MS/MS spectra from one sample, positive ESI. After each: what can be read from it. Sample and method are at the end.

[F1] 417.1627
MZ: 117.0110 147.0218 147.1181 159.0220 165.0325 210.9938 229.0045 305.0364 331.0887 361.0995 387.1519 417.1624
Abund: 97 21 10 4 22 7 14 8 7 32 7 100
ann: - [C5H8O3P+] [C11H15+] [C6H8O3P+] - [C5H9O5P2+] [C5H11O6P2+] [C11H15O6P2+] [C14H21O5P2+ loss of C5H10O] [C15H23O6P2+ loss of C4H8] [C18H29O5P2+ loss of CH2O] [C19H31O6P2+ (precursor)]
Result: [M+H]+ of C19H30O6P2; a weak lead is CC(C)(C)c1ccc(OP2OCC3(COP(O)OC3)CO2)c(C(C)(C)C)c1 or something close to it. (p = 0.52). Elutes at 3910 s.
Ranked candidates for C19H30O6P2 [M+H]+: CC(C)(C)c1ccc(OP2OCC3(COP(O)OC3)CO2)c(C(C)(C)C)c1, p=0.35 | CC(C)(C)c1cccc(C(C)(C)C)c1OP1OCC2(COP(O)OC2)CO1 (in silico), p=0.03 | none of these, p=0.62

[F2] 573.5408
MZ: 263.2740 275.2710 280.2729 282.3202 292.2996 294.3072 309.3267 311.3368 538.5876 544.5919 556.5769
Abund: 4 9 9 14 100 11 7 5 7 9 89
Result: The ion is C37H69N2O2+. A better scan would help confirm this. Elutes at 3913 s.

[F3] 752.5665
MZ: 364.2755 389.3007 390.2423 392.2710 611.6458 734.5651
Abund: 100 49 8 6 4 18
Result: Tentative composition C43H79NO7P+. Elutes at 3916 s.

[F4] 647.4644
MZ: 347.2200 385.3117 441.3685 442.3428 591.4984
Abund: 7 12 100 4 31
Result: Tentatively Irgafos 168, CC(C)(C)c1ccc(OP(Oc2ccc(C(C)(C)C)cc2C(C)(C)C)Oc2ccc(C(C)(C)C)cc2C(C)(C)C)c(C(C)(C)C)c1 (C42H63O3P, [M+H]+). A better scan would help confirm this. (p = 0.53). Elutes at 3918 s.
Ranked candidates for C42H63O3P [M+H]+: Irgafos 168, CC(C)(C)c1ccc(OP(Oc2ccc(C(C)(C)C)cc2C(C)(C)C)Oc2ccc(C(C)(C)C)cc2C(C)(C)C)c(C(C)(C)C)c1, p=0.53 | tris(3,5-ditert-butylphenyl) phosphite, CC(C)(C)c1cc(OP(Oc2cc(C(C)(C)C)cc(C(C)(C)C)c2)Oc2cc(C(C)(C)C)cc(C(C)(C)C)c2)cc(C(C)(C)C)c1, p=0.03 | none of these, p=0.44

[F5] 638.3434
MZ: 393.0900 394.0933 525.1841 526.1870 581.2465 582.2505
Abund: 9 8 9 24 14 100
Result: Tentative composition C33H54NO7P2+. Another ion of the same compound would help confirm this. Some main peaks are unassigned, so the spectrum may be mixed. Elutes at 3920 s.

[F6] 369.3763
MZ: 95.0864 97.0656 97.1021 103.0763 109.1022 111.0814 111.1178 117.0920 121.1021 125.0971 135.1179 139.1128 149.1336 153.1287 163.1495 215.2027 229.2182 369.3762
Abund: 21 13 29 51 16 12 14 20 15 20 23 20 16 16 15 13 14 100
ann: [C7H11+] [C6H9O+] [C7H13+] [C5H11O2+] [C8H13+] [C7H11O+] [C8H15+] [C6H13O2+] [C9H13+] [C8H13O+] [C10H15+] [C9H15O+] [C11H17+] [C10H17O+] [C12H19+] [C13H27O2+] [C14H29O2+] [C24H49O2+ (precursor)]
Result: Tentative composition C24H49O2+. (p = 0.89). Elutes at 3922 s.

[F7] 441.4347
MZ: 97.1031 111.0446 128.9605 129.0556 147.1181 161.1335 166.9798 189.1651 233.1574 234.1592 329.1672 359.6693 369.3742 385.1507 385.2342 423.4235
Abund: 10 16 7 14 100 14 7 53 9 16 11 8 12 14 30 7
ann: - - - - [C11H15+] [C12H17+] - [C14H21+] - - - - - - - [C28H55O2+ loss of H2O]
Result: Tentative composition C28H57O3+. (p = 0.51). Elutes at 3923 s.

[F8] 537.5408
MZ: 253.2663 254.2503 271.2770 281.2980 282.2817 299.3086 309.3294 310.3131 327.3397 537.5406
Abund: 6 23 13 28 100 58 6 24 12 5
ann: [C16H33N2+] [C16H32NO+] [C16H35N2O+] [C18H37N2+] [C18H36NO+] [C18H39N2O+] [C20H41N2+] [C20H40NO+] [C20H43N2O+] [C34H69N2O2+ (precursor)]
Result: Ion C34H69N2O2+, likely [M+H]+ of C34H68N2O2; structure open. (p = 0.99). Elutes at 3924 s.
Ranked candidates for C34H68N2O2 [M+H]+: N-[2-(hexadecanoylamino)ethyl]hexadecanamide, CCCCCCCCCCCCCCCC(=O)NCCNC(=O)CCCCCCCCCCCCCCC, p=0.30 | CCCCCCCCCCCCCCCCCC(=O)NCCNC(=O)CCCCCCCCCCCCC (in silico), p=0.04 | none of these, p=0.66

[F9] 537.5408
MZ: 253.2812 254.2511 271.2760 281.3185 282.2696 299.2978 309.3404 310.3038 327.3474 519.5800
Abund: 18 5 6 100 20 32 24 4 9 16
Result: The ion is C34H69N2O2+. A better scan would help confirm this. Elutes at 3925 s.

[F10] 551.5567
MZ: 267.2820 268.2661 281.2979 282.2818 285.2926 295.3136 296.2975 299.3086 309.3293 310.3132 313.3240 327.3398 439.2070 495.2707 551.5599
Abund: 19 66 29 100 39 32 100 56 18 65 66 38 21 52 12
ann: [C17H35N2+] [C17H34NO+] [C18H37N2+] [C18H36NO+] [C17H37N2O+] [C19H39N2+] [C19H38NO+] [C18H39N2O+] [C20H41N2+] [C20H40NO+] [C19H41N2O+] [C20H43N2O+] - - [C35H71N2O2+ (precursor)]
Result: [M+H]+ of C35H70N2O2; a weak lead is N-[2-(hexadecanoylamino)ethyl]heptadecanamide, CCCCCCCCCCCCCCCCC(=O)NCCNC(=O)CCCCCCCCCCCCCCC or something close to it. (p = 0.52). Elutes at 3933 s.
Ranked candidates for C35H70N2O2 [M+H]+: N-[2-(hexadecanoylamino)ethyl]heptadecanamide, CCCCCCCCCCCCCCCCC(=O)NCCNC(=O)CCCCCCCCCCCCCCC, p=0.41 | N-[3-(hexadecanoylamino)propyl]hexadecanamide, CCCCCCCCCCCCCCCC(=O)NCCCNC(=O)CCCCCCCCCCCCCCC, p=0.08 | none of these, p=0.51

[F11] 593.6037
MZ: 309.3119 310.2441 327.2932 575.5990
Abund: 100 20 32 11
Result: The ion is C38H77N2O2+. A better scan would help confirm this. Some main peaks are unassigned, so the spectrum may be mixed. Elutes at 3965 s.

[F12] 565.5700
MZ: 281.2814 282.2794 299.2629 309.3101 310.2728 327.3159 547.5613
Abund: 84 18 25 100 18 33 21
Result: The ion is C36H73N2O2+. A better scan would help confirm this. Elutes at 3967 s.

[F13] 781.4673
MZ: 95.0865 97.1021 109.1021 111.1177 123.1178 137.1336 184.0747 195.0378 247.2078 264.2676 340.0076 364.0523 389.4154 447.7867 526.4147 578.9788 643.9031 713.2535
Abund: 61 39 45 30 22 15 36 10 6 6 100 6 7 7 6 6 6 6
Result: By mass alone: 137.1336 C10H17+, 123.1178 C9H15+, 111.1177 C8H15+, 109.1021 C8H13+, 97.1021 C7H13+, 95.0865 C7H11+. No formula scored well. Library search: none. Elutes at 3968 s.

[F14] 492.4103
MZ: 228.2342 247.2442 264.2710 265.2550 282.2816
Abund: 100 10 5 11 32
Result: Formula candidates: C30H54NO4+ (score 0.59, explains 100%). Under C30H54NO4+: fragment formulas: 282.2816 C18H36NO+, 265.2550 C18H33O+, 264.2710 C18H34N+, 247.2442 C18H31+, 228.2342 C14H30NO+. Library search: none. Elutes at 3982 s.

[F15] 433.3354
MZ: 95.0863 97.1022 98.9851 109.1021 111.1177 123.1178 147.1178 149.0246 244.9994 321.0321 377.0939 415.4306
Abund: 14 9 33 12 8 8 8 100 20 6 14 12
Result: By mass alone: 147.1178 C11H15+, 123.1178 C9H15+, 111.1177 C8H15+, 109.1021 C8H13+, 97.1022 C7H13+, 95.0863 C7H11+. No formula scored well. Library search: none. Elutes at 3988 s.

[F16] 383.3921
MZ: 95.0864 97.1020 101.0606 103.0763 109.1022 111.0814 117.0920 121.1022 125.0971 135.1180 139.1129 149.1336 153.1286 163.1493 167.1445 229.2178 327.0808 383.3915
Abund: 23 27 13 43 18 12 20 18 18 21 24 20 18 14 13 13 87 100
ann: [C7H11+] [C7H13+] [C5H9O2+] [C5H11O2+] [C8H13+] [C7H11O+] [C6H13O2+] [C9H13+] [C8H13O+] [C10H15+] [C9H15O+] [C11H17+] [C10H17O+] [C12H19+] [C11H19O+] [C14H29O2+] - [C25H51O2+ (precursor)]
Result: Ion C25H51O2+, likely [M+H]+ of C25H50O2; structure open. (p = 0.87). Elutes at 3998 s.
Ranked candidates for C25H50O2 [M+H]+: Methyl tetracosanoate, CCCCCCCCCCCCCCCCCCCCCCCC(=O)OC, p=0.38 | none of these, p=0.62

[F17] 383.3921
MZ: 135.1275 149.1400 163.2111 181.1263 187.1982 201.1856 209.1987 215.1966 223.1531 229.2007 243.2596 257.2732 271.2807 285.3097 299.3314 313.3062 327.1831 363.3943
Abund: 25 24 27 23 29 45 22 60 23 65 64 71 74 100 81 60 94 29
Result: Tentative composition C25H51O2+. A better scan would help confirm this. Some main peaks are unassigned, so the spectrum may be mixed. Elutes at 3999 s.

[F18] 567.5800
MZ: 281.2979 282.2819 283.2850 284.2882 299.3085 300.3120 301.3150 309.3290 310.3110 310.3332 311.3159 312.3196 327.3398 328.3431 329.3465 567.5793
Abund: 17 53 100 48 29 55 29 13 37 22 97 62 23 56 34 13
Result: Tentative composition C36H73N2O2+. What was isolated is the M+2 isotope of that ion. Elutes at 4009 s.

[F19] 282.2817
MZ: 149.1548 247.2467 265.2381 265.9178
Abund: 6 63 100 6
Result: The ion is C18H36NO+. A better scan would help confirm this. Elutes at 4023 s.

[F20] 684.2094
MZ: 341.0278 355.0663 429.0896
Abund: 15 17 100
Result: Likely siloxane background ion. A better scan would help confirm this. (p = 0.93). Elutes at 4024 s.

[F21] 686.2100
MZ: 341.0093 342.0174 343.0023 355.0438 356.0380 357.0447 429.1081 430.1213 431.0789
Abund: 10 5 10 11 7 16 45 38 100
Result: Likely siloxane background ion. A better scan would help confirm this. (p = 0.93). Elutes at 4025 s.

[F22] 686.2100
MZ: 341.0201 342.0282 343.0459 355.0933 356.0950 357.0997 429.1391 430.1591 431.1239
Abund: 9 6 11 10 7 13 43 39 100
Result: Likely siloxane background ion. A better scan would help confirm this. (p = 0.93). Elutes at 4026 s.

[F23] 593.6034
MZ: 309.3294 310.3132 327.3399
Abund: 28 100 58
ann: [C20H41N2+] [C20H40NO+] [C20H43N2O+]
Result: Likely CCCCCCCCCCCCCCCCCC(=O)NCCNC(=O)CCCCCCCCCCCCCCCCC or a close isomer (C38H76N2O2, [M+H]+). Likely class: Fatty Acyls. (p = 0.75). Elutes at 4026 s.
Ranked candidates for C38H76N2O2 [M+H]+: CCCCCCCCCCCCCCCCCC(=O)NCCNC(=O)CCCCCCCCCCCCCCCCC, p=0.75 | none of these, p=0.25

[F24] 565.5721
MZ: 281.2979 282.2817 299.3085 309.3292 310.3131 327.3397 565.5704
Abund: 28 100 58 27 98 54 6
ann: [C18H37N2+] [C18H36NO+] [C18H39N2O+] [C20H41N2+] [C20H40NO+] [C20H43N2O+] [C36H73N2O2+ (precursor)]
Result: Likely N-[2-(hexadecanoylamino)ethyl]octadecanamide, CCCCCCCCCCCCCCCCCC(=O)NCCNC(=O)CCCCCCCCCCCCCCC or a close isomer (C36H72N2O2, [M+H]+). (p = 0.73). Elutes at 4028 s.
Ranked candidates for C36H72N2O2 [M+H]+: N-[2-(hexadecanoylamino)ethyl]octadecanamide, CCCCCCCCCCCCCCCCCC(=O)NCCNC(=O)CCCCCCCCCCCCCCC, p=0.73 | none of these, p=0.27

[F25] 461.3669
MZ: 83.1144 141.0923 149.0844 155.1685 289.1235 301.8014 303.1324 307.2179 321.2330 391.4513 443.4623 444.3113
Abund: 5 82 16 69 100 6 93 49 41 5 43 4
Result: The ion is C29H49O4+. A better scan would help confirm this. Some main peaks are unassigned, so the spectrum may be mixed. Elutes at 4032 s.

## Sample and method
Species: Mus musculus
Mass spectrometer: LTQ Orbitrap Velos
Preparation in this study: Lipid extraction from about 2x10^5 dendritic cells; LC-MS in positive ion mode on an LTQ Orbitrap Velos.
Treatment: mock inoculum
Method: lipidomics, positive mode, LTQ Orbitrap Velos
Material: dendritic cells
Time: 24 h
Dataset: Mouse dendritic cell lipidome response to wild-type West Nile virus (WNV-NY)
Keywords: omics, proteomics, West Nile virus
